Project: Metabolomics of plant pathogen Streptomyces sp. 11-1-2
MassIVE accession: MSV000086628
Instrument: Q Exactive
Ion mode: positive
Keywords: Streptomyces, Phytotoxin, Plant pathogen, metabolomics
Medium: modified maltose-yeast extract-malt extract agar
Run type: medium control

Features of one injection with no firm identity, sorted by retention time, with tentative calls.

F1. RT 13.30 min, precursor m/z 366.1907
strong (>30%): 138.019 [C6H4NO3+] 234.112 [C13H16NO3+ (C6H12O3 lost)] 242.102 [C11H16NO5+ (C8H12O lost)] 320.185 [C18H26NO4+ (CH2O2 lost)] 366.191 [C19H28NO6+ precursor]
medium (5-30%): 81.034 [C5H5O+] 95.086 [C7H11+] 112.040 [C5H6NO2+] 123.081 [C8H11O+] 138.091 [C8H12NO+] 140.034 [C6H6NO3+] 154.050 [C7H8NO3+] 156.029 [C6H6NO4+] 198.112 [C10H16NO3+ (C9H12O3 lost)] 202.107 [C9H16NO4+ (C10H12O2 lost)] 224.092 [C11H14NO4+ (C8H14O2 lost)] 288.108
weak (<5%): 81.070 88.040 126.055 [C6H8NO2+] 156.102 174.112 [C8H16NO3+ (C11H12O3 lost)] 226.107 [C11H16NO4+ (C8H12O2 lost)] 244.118 348.180
Annotation: Tentatively Harzianic acid, CCCC=CC=CC(O)=C1C(=O)C(CC(O)(C(=O)O)C(C)C)N(C)C1=O or a related isomer (C19H27NO6, [M+H]+).
Candidates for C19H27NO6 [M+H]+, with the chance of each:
- Harzianic acid, CCCC=CC=CC(O)=C1C(=O)C(CC(O)(C(=O)O)C(C)C)N(C)C1=O (27%)
- something else (73%)

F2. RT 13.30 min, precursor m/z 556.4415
strong (>30%): 89.060 [C4H9O2+] 133.086 [C6H13O3+]
medium (5-30%): 71.086 [C5H11+] 73.066 [C4H9O+] 85.102 [C6H13+] 117.091 [C6H13O2+] 177.112 [C8H17O4+] 257.247 [C16H33O2+] 539.416 [C28H59O9+ (NH3 lost)]
weak (<5%): 87.045 [C4H7O2+] 97.102 [C7H13+] 99.117 111.117 221.138 301.273 [C18H37O3+] 371.227 [C16H35O9+ (C12H27N lost)]
Annotation: Tentatively Octaethylene glycol monododecyl ether, CCCCCCCCCCCCOCCOCCOCCOCCOCCOCCOCCOCCO or a related isomer (C28H58O9, [M+NH4]+).
Candidates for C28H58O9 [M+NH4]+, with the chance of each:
- Octaethylene glycol monododecyl ether, CCCCCCCCCCCCOCCOCCOCCOCCOCCOCCOCCOCCO (58%)
- something else (42%)

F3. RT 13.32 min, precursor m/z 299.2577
strong (>30%): 299.258 [C18H35O3+ precursor]
medium (5-30%): 71.086 [C5H11+] 81.070 [C6H9+] 83.086 [C6H11+] 85.102 [C6H13+] 95.086 [C7H11+] 97.102 [C7H13+] 109.101 [C8H13+ (C10H22O3 lost)] 111.117 [C8H15+ (C10H20O3 lost)] 123.117 [C9H15+ (C9H20O3 lost)] 243.232 [C15H31O2+ (C3H4O lost)]
weak (<5%): 79.055 85.065 89.060 93.070 [C7H9+] 103.076 [C5H11O2+ (C13H24O lost)] 125.133 [C9H17+ (C9H18O3 lost)] 135.117 137.132 [C10H17+ (C8H18O3 lost)] 151.148 [C11H19+ (C7H16O3 lost)] 207.211 [C15H27+ (C3H8O3 lost)]
Annotation: A weak lead: MG 15:0, C18H36O4, [M+H-H2O]+.

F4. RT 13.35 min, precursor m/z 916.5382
strong (>30%): 378.189 [C18H29NNaO6+] 515.299 [C28H44NaO7+] 529.314 [C29H46NaO7+] 916.538 [C48H79NNaO14+ precursor]
medium (5-30%): 196.058 [C7H11NNaO4+] 205.120 [C11H18NaO2+] 392.204 [C19H31NNaO6+]
weak (<5%): 214.069 599.356 [C33H52NaO8+] 693.424 [C38H61O11+]
Annotation: Ion formula probably C48H79NNaO14+.

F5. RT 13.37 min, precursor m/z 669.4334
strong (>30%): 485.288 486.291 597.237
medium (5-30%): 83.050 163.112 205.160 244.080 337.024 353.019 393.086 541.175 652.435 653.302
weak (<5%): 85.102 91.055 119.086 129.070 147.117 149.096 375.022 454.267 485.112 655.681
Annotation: Fragments with one fitting formula: 163.112 C11H15O+, 83.050 C5H7O+. No confident formula. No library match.

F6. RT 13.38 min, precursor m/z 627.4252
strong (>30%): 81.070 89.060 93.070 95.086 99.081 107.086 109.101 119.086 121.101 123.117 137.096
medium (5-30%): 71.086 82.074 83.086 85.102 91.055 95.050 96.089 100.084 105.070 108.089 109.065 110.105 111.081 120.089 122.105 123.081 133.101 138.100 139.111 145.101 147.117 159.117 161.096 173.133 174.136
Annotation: Tentative formulas, best first: C38H59O7+ (score 0.78, explains 92%). The first would be C38H58O7 as [M+H]+. If C38H59O7+: peaks explained: 173.133 C13H17+, 161.096 C11H13O+, 159.117 C12H15+, 147.117 C11H15+, 145.101 C11H13+, 139.111 C9H15O+, 137.096 C9H13O+, 133.101 C10H13+, 123.117 C9H15+, 123.081 C8H11O+, 121.101 C9H13+, 119.086 C9H11+, 111.081 C7H11O+, 109.101 C8H13+, 109.065 C7H9O+, 107.086 C8H11+, 105.070 C8H9+, 99.081 C6H11O+, 95.086 C7H11+, 95.050 C6H7O+, 93.070 C7H9+, 91.055 C7H7+, 85.102 C6H13+, 83.086 C6H11+, 81.070 C6H9+, 71.086 C5H11+. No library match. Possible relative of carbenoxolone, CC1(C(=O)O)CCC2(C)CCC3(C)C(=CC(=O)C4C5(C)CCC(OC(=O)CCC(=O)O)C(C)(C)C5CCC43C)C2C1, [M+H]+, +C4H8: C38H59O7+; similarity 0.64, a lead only.

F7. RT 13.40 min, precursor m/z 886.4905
strong (>30%): 378.189 [C18H29NNaO6+] 499.267 [C27H40NaO7+] 886.492 [C46H73NNaO14+ precursor]
medium (5-30%): 196.058 [C7H11NNaO4+] 205.120 [C11H18NaO2+] 273.146 [C15H22NaO3+]
weak (<5%): 214.068
Annotation: Likely formula C46H73NO14 ([M+Na]+, ion C46H73NNaO14+).
Candidates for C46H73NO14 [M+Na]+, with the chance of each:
- CC=CC1OC(O)(C(C)C(O)C(C)C2OC(=O)C(OC)=CC(C)=CC(C)C(O)C(CC)C(=O)C(C)CC(C)=CC=CC2OC)CC(OC2CC(O)C(OC(N)=O)C(C)O2)C1C (in silico) (16%)
- something else (84%)

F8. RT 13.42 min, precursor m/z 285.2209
strong (>30%): 267.211 [C20H27+ (H2O lost)] 285.221 [C20H29O+ precursor]
medium (5-30%): 81.070 [C6H9+] 95.086 [C7H11+ (C13H18O lost)] 105.070 [C8H9+ (C12H20O lost)] 109.102 [C8H13+ (C12H16O lost)] 117.070 [C9H9+ (C11H20O lost)] 129.070 [C10H9+ (C10H20O lost)] 130.159 131.086 [C10H11+ (C10H18O lost)] 133.101 [C10H13+ (C10H16O lost)] 145.101 [C11H13+ (C9H16O lost)] 157.101 [C12H13+ (C8H16O lost)] 159.117 [C12H15+ (C8H14O lost)] 171.117 [C13H15+ (C7H14O lost)] 173.133 [C13H17+ (C7H12O lost)] 183.117 [C14H15+ (C6H14O lost)] 185.132 [C14H17+ (C6H12O lost)] 187.149 [C14H19+ (C6H10O lost)] 197.132 [C15H17+ (C5H12O lost)] 199.148 [C15H19+ (C5H10O lost)] 201.164 [C15H21+ (C5H8O lost)] 211.148 [C16H19+ (C4H10O lost)] 225.164 [C17H21+ (C3H8O lost)] 241.195 [C18H25+ (C2H4O lost)]
weak (<5%): 79.055 [C6H7+] 83.086 [C6H11+] 91.055 [C7H7+ (C13H22O lost)] 93.070 [C7H9+ (C13H20O lost)] 107.086 [C8H11+ (C12H18O lost)] 112.040 119.086 [C9H11+ (C11H18O lost)] 121.101 [C9H13+ (C11H16O lost)] 143.086 [C11H11+ (C9H18O lost)] 155.086 [C12H11+ (C8H18O lost)] 169.101 [C13H13+ (C7H16O lost)]
Annotation: A weak lead: FA 20:5, C20H30O2, [M+H-H2O]+.

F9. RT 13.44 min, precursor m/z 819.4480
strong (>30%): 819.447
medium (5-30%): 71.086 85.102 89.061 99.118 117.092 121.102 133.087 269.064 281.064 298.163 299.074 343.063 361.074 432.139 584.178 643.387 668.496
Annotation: Fragments with one fitting formula: 133.087 C6H13O3+, 85.102 C6H13+, 71.086 C5H11+. No confident formula. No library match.

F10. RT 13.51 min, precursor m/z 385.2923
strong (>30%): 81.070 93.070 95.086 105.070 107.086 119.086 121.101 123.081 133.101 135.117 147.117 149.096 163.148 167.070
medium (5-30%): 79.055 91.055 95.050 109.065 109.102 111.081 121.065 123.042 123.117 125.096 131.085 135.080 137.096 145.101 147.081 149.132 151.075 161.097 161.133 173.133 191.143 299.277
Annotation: Fragments with one fitting formula: 173.133 C13H17+, 163.148 C12H19+, 161.133 C12H17+, 149.132 C11H17+, 149.096 C10H13O+, 147.117 C11H15+, 145.101 C11H13+, 137.096 C9H13O+, 135.117 C10H15+, 135.080 C9H11O+, 133.101 C10H13+, 131.085 C10H11+, 125.096 C8H13O+, 123.117 C9H15+, 123.081 C8H11O+, 121.101 C9H13+, 121.065 C8H9O+, 119.086 C9H11+, 111.081 C7H11O+, 109.102 C8H13+, 109.065 C7H9O+, 107.086 C8H11+, 105.070 C8H9+, 95.086 C7H11+, 93.070 C7H9+, 91.055 C7H7+, 81.070 C6H9+, 79.055 C6H7+. No confident formula. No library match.

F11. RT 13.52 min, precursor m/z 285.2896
strong (>30%): 130.159 [C8H20N+ (C9H17NO lost)] 285.290 [C17H37N2O+ precursor]
medium (5-30%): 71.086 [C5H11+]
Annotation: Likely formula C17H36N2O ([M+H]+, ion C17H37N2O+).

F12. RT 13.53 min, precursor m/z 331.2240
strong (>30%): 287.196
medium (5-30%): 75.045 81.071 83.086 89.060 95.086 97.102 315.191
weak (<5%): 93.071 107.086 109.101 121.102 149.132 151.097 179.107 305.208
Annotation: Ion formula probably C19H32NaO3+. Another ion of the same compound would help confirm this.

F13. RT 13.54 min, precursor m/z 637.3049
strong (>30%): 83.050 [C5H7O+] 147.117 [C11H15+] 337.023 [C11H15O8P2+] 525.180 [C25H35O8P2+ (C8H16 lost)] 581.243 [C29H43O8P2+ (C4H8 lost)] 637.305 [C33H51O8P2+ precursor]
medium (5-30%): 91.055 [C7H7+] 141.070 [C11H9+] 159.080 [C11H11O+] 175.015 [C6H8O4P+] 227.047 [C10H12O4P+] 239.047 [C11H12O4P+] 393.086 [C15H23O8P2+] 469.117 [C21H27O8P2+ (C12H24 lost)]
weak (<5%): 105.070 151.015 [C4H8O4P+] 163.015 [C5H8O4P+] 413.055
Annotation: Ion formula probably C33H51O8P2+.
Candidates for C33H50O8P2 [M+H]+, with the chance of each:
- CC(C)(C)c1ccc(OP2(=O)OCC3(CO2)COP(=O)(Oc2ccc(C(C)(C)C)cc2C(C)(C)C)OC3)c(C(C)(C)C)c1 (49%)
- something else (51%)

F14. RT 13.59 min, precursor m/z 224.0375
strong (>30%): 120.045 [C7H6NO+ (C3H4O2S lost)] 178.032 [C9H8NOS+ (CH2O2 lost)] 224.038 [C10H10NO3S+ precursor]
medium (5-30%): 86.990 [C3H3OS+ (C7H7NO2 lost)] 105.001 [C3H5O2S+ (C7H5NO lost)]
Annotation: Likely Dihydroaeruginoic acid, O=C(O)C1CSC(c2ccccc2O)=N1 or a close isomer (C10H9NO3S, [M+H]+). Class: Carboxylic acids and derivatives.
Candidates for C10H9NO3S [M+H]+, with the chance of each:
- Dihydroaeruginoic acid, O=C(O)C1CSC(c2ccccc2O)=N1 (47%)
- something else (53%)

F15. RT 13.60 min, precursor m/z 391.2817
strong (>30%): 391.282 [C22H40NaO4+ precursor]
medium (5-30%): 81.071 [C6H9+] 95.086 [C7H11+] 149.023 323.196 333.201
weak (<5%): 71.086 [C5H11+] 79.055 [C6H7+] 83.086 [C6H11+] 85.102 [C6H13+] 91.055 [C7H7+] 93.070 [C7H9+] 97.102 [C7H13+] 105.070 [C8H9+] 107.086 [C8H11+] 109.102 [C8H13+] 110.061 121.102 [C9H13+] 123.117 [C9H15+] 127.949 133.102 [C10H13+] 137.046 145.101 [C11H13+] 157.102 [C12H13+] 159.117 [C12H15+] 161.133 [C12H17+] 163.149 [C12H19+] 173.132 [C13H17+] 175.148 [C13H19+] 183.117 [C14H15+] 227.201 [C14H27O2+ (C8H13NaO2 lost)] 287.197 333.276 [C20H38NaO2+ (C2H2O2 lost)] 341.177 350.266 373.308
Annotation: Ion formula probably C22H40NaO4+.

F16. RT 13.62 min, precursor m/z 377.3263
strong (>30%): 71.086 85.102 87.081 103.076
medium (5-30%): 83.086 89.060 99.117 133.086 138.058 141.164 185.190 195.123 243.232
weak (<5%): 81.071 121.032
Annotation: Fragments with one fitting formula: 141.164 C10H21+, 133.086 C6H13O3+, 103.076 C5H11O2+, 99.117 C7H15+, 89.060 C4H9O2+, 87.081 C5H11O+, 85.102 C6H13+, 83.086 C6H11+. No confident formula. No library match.
